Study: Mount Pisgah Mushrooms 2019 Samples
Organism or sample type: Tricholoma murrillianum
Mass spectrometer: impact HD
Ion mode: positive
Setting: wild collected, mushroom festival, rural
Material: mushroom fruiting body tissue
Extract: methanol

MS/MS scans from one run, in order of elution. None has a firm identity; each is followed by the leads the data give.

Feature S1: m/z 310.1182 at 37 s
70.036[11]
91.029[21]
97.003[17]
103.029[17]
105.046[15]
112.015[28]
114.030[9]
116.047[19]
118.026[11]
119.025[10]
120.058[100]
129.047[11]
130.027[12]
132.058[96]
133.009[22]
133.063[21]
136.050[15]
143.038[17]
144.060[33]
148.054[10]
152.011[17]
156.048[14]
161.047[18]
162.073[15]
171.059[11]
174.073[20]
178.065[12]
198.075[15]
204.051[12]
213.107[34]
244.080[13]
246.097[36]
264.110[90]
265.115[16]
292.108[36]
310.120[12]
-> Precursor loses H2O to 292.108. Small ions: 91.029 C5H3N2+.

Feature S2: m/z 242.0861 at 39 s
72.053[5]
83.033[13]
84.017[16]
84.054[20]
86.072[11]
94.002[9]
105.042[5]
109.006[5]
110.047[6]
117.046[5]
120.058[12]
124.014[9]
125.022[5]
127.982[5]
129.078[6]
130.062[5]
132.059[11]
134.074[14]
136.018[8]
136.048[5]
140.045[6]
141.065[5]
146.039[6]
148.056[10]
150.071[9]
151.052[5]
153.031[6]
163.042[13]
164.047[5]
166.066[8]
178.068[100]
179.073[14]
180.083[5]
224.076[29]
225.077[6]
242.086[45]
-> Ranked ion formulas (unconfirmed): C11H16NO3S+ (52% of fragment height). Precursor loses H2O to 224.076. Small ions: 140.045 C5H6N3O2+.

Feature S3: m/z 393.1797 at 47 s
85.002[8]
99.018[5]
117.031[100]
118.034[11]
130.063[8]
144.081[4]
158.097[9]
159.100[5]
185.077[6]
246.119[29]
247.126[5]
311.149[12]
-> Small ions: 158.097 C11H12N+, 99.018 C3H3N2O2+.

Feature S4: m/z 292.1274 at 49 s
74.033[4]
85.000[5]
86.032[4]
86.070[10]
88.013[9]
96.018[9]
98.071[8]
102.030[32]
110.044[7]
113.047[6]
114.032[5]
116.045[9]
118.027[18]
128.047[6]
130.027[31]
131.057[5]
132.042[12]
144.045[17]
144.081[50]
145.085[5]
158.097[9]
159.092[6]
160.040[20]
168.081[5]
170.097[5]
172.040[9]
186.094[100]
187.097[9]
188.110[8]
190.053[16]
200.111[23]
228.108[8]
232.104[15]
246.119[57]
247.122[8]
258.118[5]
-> Small ions: 144.081 C10H10N+, 98.071 C4H8N3+.

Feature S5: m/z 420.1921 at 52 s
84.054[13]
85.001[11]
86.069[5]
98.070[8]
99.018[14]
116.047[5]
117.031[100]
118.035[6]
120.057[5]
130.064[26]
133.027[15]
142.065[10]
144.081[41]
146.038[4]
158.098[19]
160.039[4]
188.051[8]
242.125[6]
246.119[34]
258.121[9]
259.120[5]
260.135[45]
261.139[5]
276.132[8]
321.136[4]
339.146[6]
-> Small ions: 144.081 C10H10N+, 142.065 C10H8N+, 99.018 C3H3N2O2+.

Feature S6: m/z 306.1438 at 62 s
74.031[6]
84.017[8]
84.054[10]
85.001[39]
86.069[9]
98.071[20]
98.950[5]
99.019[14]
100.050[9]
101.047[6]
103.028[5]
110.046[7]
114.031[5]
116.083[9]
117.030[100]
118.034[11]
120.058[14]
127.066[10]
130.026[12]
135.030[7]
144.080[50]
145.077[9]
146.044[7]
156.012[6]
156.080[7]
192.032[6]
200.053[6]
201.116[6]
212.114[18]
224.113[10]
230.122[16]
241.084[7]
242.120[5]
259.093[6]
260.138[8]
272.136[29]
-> Small ions: 156.080 C11H10N+, 100.050 C3H6N3O+, 99.019 C3H3N2O2+, 98.071 C4H8N3+.

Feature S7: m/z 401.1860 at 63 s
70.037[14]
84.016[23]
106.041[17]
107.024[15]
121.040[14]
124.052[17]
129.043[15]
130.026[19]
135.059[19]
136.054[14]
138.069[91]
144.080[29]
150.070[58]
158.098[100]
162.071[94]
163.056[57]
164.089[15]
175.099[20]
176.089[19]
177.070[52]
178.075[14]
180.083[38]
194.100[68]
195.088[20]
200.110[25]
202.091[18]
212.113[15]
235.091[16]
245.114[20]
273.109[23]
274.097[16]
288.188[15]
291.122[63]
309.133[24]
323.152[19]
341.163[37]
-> Precursor loses C2H4O2 to 341.163. Small ions: 144.080 C10H10N+.

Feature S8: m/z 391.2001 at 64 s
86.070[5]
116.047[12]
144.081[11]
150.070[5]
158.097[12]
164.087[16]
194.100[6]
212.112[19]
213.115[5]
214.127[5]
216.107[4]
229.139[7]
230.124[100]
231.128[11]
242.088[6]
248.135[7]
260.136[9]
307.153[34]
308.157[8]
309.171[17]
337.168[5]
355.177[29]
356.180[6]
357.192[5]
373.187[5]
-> Precursor loses 2 H2O to 355.177. Small ions: 144.081 C10H10N+.

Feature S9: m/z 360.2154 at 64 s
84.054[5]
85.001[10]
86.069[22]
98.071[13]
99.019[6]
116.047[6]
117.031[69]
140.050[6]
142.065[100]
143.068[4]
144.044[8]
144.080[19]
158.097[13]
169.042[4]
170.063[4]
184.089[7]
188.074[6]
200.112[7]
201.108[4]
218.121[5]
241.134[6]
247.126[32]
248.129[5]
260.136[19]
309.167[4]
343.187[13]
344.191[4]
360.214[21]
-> Precursor loses NH3 to 343.187. Small ions: 158.097 C11H12N+, 144.080 C10H10N+, 142.065 C10H8N+, 99.019 C3H3N2O2+, 98.071 C4H8N3+.

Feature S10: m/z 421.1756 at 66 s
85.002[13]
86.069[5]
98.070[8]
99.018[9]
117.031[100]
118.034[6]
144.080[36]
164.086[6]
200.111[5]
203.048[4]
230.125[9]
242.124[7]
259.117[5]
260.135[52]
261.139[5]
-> Small ions: 144.080 C10H10N+, 99.018 C3H3N2O2+, 98.070 C4H8N3+.

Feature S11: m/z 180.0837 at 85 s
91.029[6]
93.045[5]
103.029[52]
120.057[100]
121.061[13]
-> No confident match or formula.

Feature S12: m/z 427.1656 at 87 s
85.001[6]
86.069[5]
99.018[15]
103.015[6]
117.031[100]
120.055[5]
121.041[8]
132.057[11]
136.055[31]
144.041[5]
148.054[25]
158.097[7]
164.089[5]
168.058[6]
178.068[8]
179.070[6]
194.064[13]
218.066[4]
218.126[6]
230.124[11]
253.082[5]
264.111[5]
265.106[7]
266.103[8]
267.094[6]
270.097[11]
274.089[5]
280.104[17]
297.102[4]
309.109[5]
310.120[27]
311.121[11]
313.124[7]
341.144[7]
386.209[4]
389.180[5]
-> Small ions: 158.097 C11H12N+, 99.018 C3H3N2O2+.

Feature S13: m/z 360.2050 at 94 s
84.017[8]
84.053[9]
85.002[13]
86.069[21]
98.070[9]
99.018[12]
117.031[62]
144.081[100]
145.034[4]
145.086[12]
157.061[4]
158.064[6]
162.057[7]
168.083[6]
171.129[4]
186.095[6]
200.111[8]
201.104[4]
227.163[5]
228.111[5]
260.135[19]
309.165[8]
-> Small ions: 144.081 C10H10N+, 99.018 C3H3N2O2+.

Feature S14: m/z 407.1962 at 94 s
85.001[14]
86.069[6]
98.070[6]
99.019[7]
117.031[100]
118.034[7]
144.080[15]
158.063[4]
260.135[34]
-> Small ions: 144.080 C10H10N+, 99.019 C3H3N2O2+, 98.070 C4H8N3+.

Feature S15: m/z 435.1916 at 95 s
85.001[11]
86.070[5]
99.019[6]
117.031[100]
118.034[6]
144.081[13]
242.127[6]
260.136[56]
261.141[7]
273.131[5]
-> Small ions: 144.081 C10H10N+, 99.019 C3H3N2O2+.

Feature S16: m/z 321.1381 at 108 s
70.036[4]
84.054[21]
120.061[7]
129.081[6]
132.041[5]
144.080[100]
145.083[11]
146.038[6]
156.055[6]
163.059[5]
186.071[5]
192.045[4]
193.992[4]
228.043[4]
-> Small ions: 156.055 C9H6N3+, 144.080 C10H10N+.
